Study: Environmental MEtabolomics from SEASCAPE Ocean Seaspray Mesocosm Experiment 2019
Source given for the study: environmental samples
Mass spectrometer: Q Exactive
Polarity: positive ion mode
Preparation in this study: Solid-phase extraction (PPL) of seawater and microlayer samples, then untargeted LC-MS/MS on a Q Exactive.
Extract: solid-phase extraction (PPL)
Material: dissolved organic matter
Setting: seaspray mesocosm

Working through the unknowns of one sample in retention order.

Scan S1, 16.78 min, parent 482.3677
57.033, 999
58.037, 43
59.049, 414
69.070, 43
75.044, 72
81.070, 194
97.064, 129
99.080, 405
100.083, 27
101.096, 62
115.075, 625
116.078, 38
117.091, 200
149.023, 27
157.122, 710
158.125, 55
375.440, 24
Likely formula C24H48O8 ([M+NH4]+, ion C24H52NO8+). Class: Organooxygen compounds. (p = 0.89).
Candidates for C24H48O8 [M+NH4]+, with the chance of each: C=CCOCC(C)OCC(C)OCC(C)OCC(C)OCC(C)OCC(C)OCC(C)O (in silico) 0.22 | something else 0.78
Fragment ions: 57.033 C3H5O+ | 59.049 C3H7O+ | 69.070 C5H9+ | 75.044 C3H7O2+ | 81.070 C6H9+ | 97.064 C6H9O+ | 99.080 C6H11O+ | 101.096 C6H13O+ | 115.075 C6H11O2+ | 117.091 C6H13O2+ | 157.122 C9H17O2+

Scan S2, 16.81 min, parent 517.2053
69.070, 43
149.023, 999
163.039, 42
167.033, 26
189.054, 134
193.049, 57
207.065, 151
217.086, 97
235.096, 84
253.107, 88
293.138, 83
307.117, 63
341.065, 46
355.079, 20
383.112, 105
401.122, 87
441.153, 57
Likely formula C27H32O10 ([M+H]+, ion C27H33O10+). (p = 0.72).
Fragment ions: 69.070 C5H9+ | 149.023 C8H5O3+ | 163.039 C9H7O3+ | 189.054 C11H9O3+ | 193.049 C10H9O4+ | 207.065 C11H11O4+ | 217.086 C13H13O3+ | 235.096 C13H15O4+ | 253.107 C13H17O5+ | 293.138 C16H21O5+ | 307.117 C16H19O6+ | 341.065 C18H13O7+ | 383.112 C21H19O7+ | 401.122 C21H21O8+ | 441.153 C24H25O8+ (loss of C3H8O2)

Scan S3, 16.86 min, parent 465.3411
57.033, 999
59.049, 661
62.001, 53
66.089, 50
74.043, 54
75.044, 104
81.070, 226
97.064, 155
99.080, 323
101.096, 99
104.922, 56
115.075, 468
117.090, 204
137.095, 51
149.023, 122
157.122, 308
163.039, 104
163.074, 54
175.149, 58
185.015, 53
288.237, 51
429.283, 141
Likely formula C24H48O8 ([M+H]+, ion C24H49O8+). (p = 0.75).
Candidates, with the chance of each: C=CCOCC(C)OCC(C)OCC(C)OCC(C)OCC(C)OCC(C)OCC(C)O as [M+H]+ (in silico) 0.12 | PPG (8), CC(O)COC(C)COC(C)COC(C)COC(C)COC(C)COC(C)COC(C)CO as [M+H-H2O]+ 0.10 | C=CCOCC(C)OCC(C)OCC(C)O as [2M+H]+ 0.04 | 2-[2-(2-prop-2-enoxypropoxy)propoxy]propan-1-ol, C=CCOC(C)COC(C)COC(C)CO as [2M+H]+ 0.04 | something else 0.70
Fragment ions: 57.033 C3H5O+ | 59.049 C3H7O+ | 75.044 C3H7O2+ | 81.070 C6H9+ | 97.064 C6H9O+ | 99.080 C6H11O+ | 101.096 C6H13O+ | 115.075 C6H11O2+ | 117.090 C6H13O2+ | 137.095 C9H13O+ | 149.023 C8H5O3+ | 157.122 C9H17O2+ | 163.039 C9H7O3+ | 163.074 C10H11O2+

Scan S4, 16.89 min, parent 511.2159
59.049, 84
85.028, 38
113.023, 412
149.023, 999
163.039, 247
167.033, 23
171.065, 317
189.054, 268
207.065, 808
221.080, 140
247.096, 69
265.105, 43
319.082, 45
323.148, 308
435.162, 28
Likely formula C25H34O11 ([M+H]+, ion C25H35O11+). This ion alone may not settle the call. (p = 0.79).
Fragment ions: 59.049 C3H7O+ | 113.023 C5H5O3+ | 149.023 C8H5O3+ | 163.039 C9H7O3+ | 171.065 C8H11O4+ | 189.054 C11H9O3+ | 207.065 C11H11O4+ | 221.080 C12H13O4+ | 247.096 C14H15O4+ | 265.105 C14H17O5+ | 323.148 C17H23O6+

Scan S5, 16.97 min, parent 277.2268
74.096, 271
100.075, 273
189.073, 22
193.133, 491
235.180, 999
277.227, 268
Tentatively 3-[2,6-di(propan-2-yl)phenyl]-1,1-diethylurea, CCN(CC)C(=O)Nc1c(C(C)C)cccc1C(C)C (C17H28N2O, [M+H]+). Class: Benzene and substituted derivatives. (p = 0.66).
Candidates for C17H28N2O [M+H]+, with the chance of each: 3-[2,6-di(propan-2-yl)phenyl]-1,1-diethylurea, CCN(CC)C(=O)Nc1c(C(C)C)cccc1C(C)C 0.66 | something else 0.34
Fragment ions: 74.096 C4H12N+ | 100.075 C5H10NO+ | 193.133 C11H17N2O+ (loss of C6H12) | 235.180 C14H23N2O+ (loss of C3H6) | 277.227 C17H29N2O+ precursor

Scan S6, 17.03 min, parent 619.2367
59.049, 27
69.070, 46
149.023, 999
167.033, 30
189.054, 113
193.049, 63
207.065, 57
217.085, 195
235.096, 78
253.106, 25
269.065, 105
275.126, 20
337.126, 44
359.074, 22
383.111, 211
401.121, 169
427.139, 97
Best ion formula, uncertain: C31H39O13+. (p = 0.76).
Fragment ions: 69.070 C5H9+ | 149.023 C8H5O3+ | 189.054 C11H9O3+ | 193.049 C10H9O4+ | 207.065 C11H11O4+ | 217.085 C13H13O3+ | 235.096 C13H15O4+ | 269.065 C12H13O7+ | 337.126 C17H21O7+ | 383.111 C21H19O7+ | 401.121 C21H21O8+ | 427.139 C23H23O8+

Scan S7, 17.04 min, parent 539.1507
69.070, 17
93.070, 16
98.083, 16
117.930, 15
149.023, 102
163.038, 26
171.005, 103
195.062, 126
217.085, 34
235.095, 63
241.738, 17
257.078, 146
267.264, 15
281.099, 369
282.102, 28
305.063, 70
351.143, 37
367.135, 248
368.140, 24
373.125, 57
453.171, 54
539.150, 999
Likely formula C26H28O11 ([M+Na]+, ion C26H28NaO11+). (p = 0.85).
Candidates for C26H28O11 [M+Na]+, with the chance of each: O=C1OCCOCCOCCOC(=O)c2ccccc2C(=O)OCCOCCOC(=O)c2ccccc21 (in silico) 0.10 | something else 0.90
Fragment ions: 69.070 C5H9+ | 93.070 C7H9+ | 149.023 C8H5O3+ | 163.038 C9H7O3+ | 195.062 C8H12NaO4+ | 217.085 C13H13O3+ | 235.095 C13H15O4+ | 257.078 C13H14NaO4+ | 281.099 C12H18NaO6+ | 305.063 C13H14NaO7+ | 351.143 C18H23O7+ | 373.125 C18H22NaO7+ | 539.150 C26H28NaO11+ precursor

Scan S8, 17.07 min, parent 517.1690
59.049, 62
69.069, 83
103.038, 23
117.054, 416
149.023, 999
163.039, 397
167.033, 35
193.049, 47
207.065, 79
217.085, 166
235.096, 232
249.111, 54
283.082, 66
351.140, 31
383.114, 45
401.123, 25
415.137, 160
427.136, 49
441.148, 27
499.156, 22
Likely formula C26H28O11 ([M+H]+, ion C26H29O11+). (p = 0.85).
Fragment ions: 59.049 C3H7O+ | 69.069 C5H9+ | 117.054 C5H9O3+ | 149.023 C8H5O3+ | 163.039 C9H7O3+ | 193.049 C10H9O4+ | 207.065 C11H11O4+ | 217.085 C13H13O3+ | 235.096 C13H15O4+ | 249.111 C14H17O4+ | 415.137 C22H23O8+ | 427.136 C23H23O8+ (loss of C3H6O3)

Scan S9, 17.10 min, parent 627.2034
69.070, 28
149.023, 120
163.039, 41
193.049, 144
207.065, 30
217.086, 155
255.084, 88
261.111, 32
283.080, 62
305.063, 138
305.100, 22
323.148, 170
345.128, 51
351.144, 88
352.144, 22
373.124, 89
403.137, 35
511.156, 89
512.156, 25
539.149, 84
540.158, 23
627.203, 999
Likely formula C30H36O13 ([M+Na]+, ion C30H36NaO13+). (p = 0.80).
Fragment ions: 69.070 C5H9+ | 149.023 C8H5O3+ | 163.039 C9H7O3+ | 193.049 C10H9O4+ | 207.065 C11H11O4+ | 217.086 C13H13O3+ | 261.111 C15H17O4+ | 283.080 C13H15O7+ | 305.063 C13H14NaO7+ | 305.100 C14H18NaO6+ | 323.148 C17H23O6+ | 351.144 C18H23O7+ | 373.124 C18H22NaO7+ | 511.156 C25H28NaO10+ | 539.149 C26H28NaO11+ (loss of C4H8O2) | 540.158 C26H29NaO11+• | 627.203 C30H36NaO13+ precursor

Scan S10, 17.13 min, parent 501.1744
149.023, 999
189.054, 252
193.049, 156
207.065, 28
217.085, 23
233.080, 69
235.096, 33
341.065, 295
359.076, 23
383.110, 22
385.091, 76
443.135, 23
Likely formula C26H28O10 ([M+H]+, ion C26H29O10+). (p = 0.85).
Fragment ions: 149.023 C8H5O3+ | 189.054 C11H9O3+ | 193.049 C10H9O4+ | 233.080 C13H13O4+ | 341.065 C18H13O7+ | 385.091 C20H17O8+

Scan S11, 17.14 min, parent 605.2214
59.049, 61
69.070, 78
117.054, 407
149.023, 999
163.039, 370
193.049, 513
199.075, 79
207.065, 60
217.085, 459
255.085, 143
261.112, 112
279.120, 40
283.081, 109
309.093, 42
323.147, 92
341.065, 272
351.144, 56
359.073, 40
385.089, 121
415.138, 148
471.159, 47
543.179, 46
Likely formula C30H36O13 ([M+H]+, ion C30H37O13+). (p = 0.82).
Fragment ions: 59.049 C3H7O+ | 69.070 C5H9+ | 117.054 C5H9O3+ | 149.023 C8H5O3+ | 163.039 C9H7O3+ | 193.049 C10H9O4+ | 199.075 C13H11O2+ | 207.065 C11H11O4+ | 217.085 C13H13O3+ | 255.085 C12H15O6+ | 261.112 C15H17O4+ | 283.081 C13H15O7+ | 323.147 C17H23O6+ | 341.065 C18H13O7+ | 351.144 C18H23O7+ | 415.138 C22H23O8+

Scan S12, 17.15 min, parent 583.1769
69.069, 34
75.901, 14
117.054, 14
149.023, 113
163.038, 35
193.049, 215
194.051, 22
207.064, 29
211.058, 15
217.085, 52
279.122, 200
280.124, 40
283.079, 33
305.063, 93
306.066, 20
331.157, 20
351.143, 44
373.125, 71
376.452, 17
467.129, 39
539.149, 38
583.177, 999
Likely formula C28H32O12 ([M+Na]+, ion C28H32NaO12+). (p = 0.86).
Fragment ions: 69.069 C5H9+ | 117.054 C5H9O3+ | 149.023 C8H5O3+ | 163.038 C9H7O3+ | 193.049 C10H9O4+ | 207.064 C11H11O4+ | 211.058 C8H12NaO5+ | 217.085 C13H13O3+ | 279.122 C15H19O5+ | 283.079 C13H15O7+ | 305.063 C13H14NaO7+ | 351.143 C18H23O7+ | 373.125 C18H22NaO7+ | 467.129 C23H24NaO9+ | 583.177 C28H32NaO12+ precursor

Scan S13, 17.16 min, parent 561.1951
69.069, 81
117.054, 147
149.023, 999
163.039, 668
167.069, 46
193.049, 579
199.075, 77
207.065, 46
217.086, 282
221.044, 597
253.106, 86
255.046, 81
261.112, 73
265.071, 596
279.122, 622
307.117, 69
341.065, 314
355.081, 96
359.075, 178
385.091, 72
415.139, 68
Likely formula C28H32O12 ([M+H]+, ion C28H33O12+). Class: Carboxylic acids and derivatives. (p = 0.90).
Fragment ions: 69.069 C5H9+ | 117.054 C5H9O3+ | 149.023 C8H5O3+ | 163.039 C9H7O3+ | 167.069 C9H11O3+ | 193.049 C10H9O4+ | 199.075 C13H11O2+ | 207.065 C11H11O4+ | 217.086 C13H13O3+ | 221.044 C11H9O5+ | 253.106 C13H17O5+ | 261.112 C15H17O4+ | 265.071 C13H13O6+ | 279.122 C15H19O5+ | 307.117 C16H19O6+ | 341.065 C18H13O7+ | 355.081 C19H15O7+ | 359.075 C18H15O8+ | 385.091 C20H17O8+ | 415.139 C22H23O8+

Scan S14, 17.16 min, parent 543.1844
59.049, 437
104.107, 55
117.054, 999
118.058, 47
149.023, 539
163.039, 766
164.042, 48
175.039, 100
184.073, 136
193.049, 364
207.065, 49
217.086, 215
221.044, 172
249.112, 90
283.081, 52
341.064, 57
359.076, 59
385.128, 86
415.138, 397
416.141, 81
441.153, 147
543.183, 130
Best ion formula, uncertain: C28H31O11+. This scan alone may not settle the call. (p = 0.83).
Fragment ions: 59.049 C3H7O+ | 117.054 C5H9O3+ | 149.023 C8H5O3+ | 163.039 C9H7O3+ | 175.039 C10H7O3+ | 184.073 C9H12O4+• | 193.049 C10H9O4+ | 207.065 C11H11O4+ | 217.086 C13H13O3+ | 221.044 C11H9O5+ | 249.112 C14H17O4+ | 283.081 C13H15O7+ | 341.064 C18H13O7+ | 359.076 C18H15O8+ | 385.128 C21H21O7+ | 415.138 C22H23O8+ | 441.153 C24H25O8+ | 543.183 C28H31O11+ precursor

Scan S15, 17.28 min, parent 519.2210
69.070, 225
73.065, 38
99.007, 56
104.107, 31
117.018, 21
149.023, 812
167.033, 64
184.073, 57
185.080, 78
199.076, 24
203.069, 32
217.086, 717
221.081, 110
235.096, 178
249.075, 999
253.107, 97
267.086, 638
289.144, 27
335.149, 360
Low-mass fragments fit 99.007 C4H3O3+, 69.070 C5H9+. Tentative formulas, best first: C21H36N4O9P+ (score 0.12, explains 100%). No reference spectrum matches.

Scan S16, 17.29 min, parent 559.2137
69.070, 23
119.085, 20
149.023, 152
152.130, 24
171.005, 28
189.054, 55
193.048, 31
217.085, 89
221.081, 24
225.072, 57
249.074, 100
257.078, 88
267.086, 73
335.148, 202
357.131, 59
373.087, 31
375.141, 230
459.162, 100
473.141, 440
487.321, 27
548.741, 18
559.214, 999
Likely formula C27H36O11 ([M+Na]+, ion C27H36NaO11+). (p = 0.86).
Fragment ions: 69.070 C5H9+ | 119.085 C9H11+ | 149.023 C8H5O3+ | 189.054 C11H9O3+ | 217.085 C13H13O3+ | 221.081 C12H13O4+ | 225.072 C9H14NaO5+ | 249.074 C13H13O5+ | 257.078 C13H14NaO4+ | 267.086 C13H15O6+ | 335.148 C18H23O6+ | 357.131 C20H21O6+ | 373.087 C17H18NaO8+ | 375.141 C18H24NaO7+ | 459.162 C22H28NaO9+ | 473.141 C22H26NaO10+ (loss of C5H10O) | 559.214 C27H36NaO11+ precursor

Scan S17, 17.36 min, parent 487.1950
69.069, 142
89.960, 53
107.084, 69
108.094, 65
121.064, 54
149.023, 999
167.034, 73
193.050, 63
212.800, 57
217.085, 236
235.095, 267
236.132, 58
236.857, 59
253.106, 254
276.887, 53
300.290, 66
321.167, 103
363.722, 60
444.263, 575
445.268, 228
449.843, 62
The ion is C26H31O9+. This scan alone may not settle the call. (p = 0.92).
Fragment ions: 69.069 C5H9+ | 121.064 C8H9O+ | 149.023 C8H5O3+ | 167.034 C8H7O4+ | 217.085 C13H13O3+ | 235.095 C13H15O4+ | 253.106 C13H17O5+

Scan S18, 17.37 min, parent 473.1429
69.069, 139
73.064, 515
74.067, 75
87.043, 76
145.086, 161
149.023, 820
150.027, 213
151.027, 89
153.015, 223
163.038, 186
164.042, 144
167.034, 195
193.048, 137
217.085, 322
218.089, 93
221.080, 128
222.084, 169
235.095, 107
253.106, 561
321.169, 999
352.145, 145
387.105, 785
Best ion formula, uncertain: C24H25O10+. This scan alone may not settle the call. (p = 0.71).
Candidates for C24H24O10 [M+H]+, with the chance of each: O=C1OCCOCCOC(=O)c2ccc(cc2)C(=O)OCCOCCOC(=O)c2ccc1cc2 0.26 | O=C1OCCOCCOC(=O)c2ccccc2C(=O)OCCOCCOC(=O)c2ccccc21 0.06 | something else 0.68
Fragment ions: 69.069 C5H9+ | 73.064 C4H9O+ | 87.043 C4H7O2+ | 145.086 C7H13O3+ | 149.023 C8H5O3+ | 163.038 C9H7O3+ | 167.034 C8H7O4+ | 217.085 C13H13O3+ | 221.080 C12H13O4+ | 235.095 C13H15O4+ | 253.106 C13H17O5+

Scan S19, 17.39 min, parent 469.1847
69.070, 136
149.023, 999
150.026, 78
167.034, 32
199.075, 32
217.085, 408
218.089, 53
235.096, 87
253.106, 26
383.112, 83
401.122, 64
Best ion formula, uncertain: C26H29O8+. (p = 0.58).
Fragment ions: 69.070 C5H9+ | 149.023 C8H5O3+ | 217.085 C13H13O3+ | 235.096 C13H15O4+ | 383.112 C21H19O7+ (loss of C5H10O) | 401.122 C21H21O8+ (loss of C5H8)

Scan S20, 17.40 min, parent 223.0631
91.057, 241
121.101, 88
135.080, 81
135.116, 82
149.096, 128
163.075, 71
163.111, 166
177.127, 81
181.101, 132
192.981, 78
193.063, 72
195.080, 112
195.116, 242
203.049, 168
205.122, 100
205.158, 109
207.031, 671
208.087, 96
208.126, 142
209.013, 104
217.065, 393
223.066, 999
Low-mass fragments fit 135.080 C9H11O+. No confident formula. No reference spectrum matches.

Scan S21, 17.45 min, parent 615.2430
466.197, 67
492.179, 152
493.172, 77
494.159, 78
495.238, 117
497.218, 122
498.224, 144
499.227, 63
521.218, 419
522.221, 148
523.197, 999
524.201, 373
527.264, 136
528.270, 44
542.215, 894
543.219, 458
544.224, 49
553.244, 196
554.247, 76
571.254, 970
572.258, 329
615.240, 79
Best ion formula, uncertain: C33H35N4O8+. This spectrum alone may not be enough to confirm it. (p = 0.59).
Fragment ions: 466.197 C25H28N3O6+ | 492.179 C31H26NO5+ | 494.159 C30H24NO6+ | 495.238 C30H31N4O3+ | 497.218 C29H29N4O4+ | 521.218 C31H29N4O4+ (loss of C2H6O4) | 523.197 C30H27N4O5+ (loss of C3H8O3) | 527.264 C31H35N4O4+ (loss of C2O4) | 542.215 C32H32NO7+ (loss of CH3N3O) | 553.244 C32H33N4O5+ (loss of CH2O3) | 571.254 C32H35N4O6+ (loss of CO2) | 615.240 C33H35N4O8+ precursor

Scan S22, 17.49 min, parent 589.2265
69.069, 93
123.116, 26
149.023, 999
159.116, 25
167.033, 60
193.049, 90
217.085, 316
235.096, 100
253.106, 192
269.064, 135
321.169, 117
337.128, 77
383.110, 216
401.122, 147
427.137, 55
Likely formula C30H36O12 ([M+H]+, ion C30H37O12+). (p = 0.80).
Fragment ions: 69.069 C5H9+ | 149.023 C8H5O3+ | 167.033 C8H7O4+ | 193.049 C10H9O4+ | 217.085 C13H13O3+ | 235.096 C13H15O4+ | 253.106 C13H17O5+ | 269.064 C12H13O7+ | 321.169 C18H25O5+ | 337.128 C17H21O7+ | 383.110 C21H19O7+ | 401.122 C21H21O8+ | 427.137 C23H23O8+
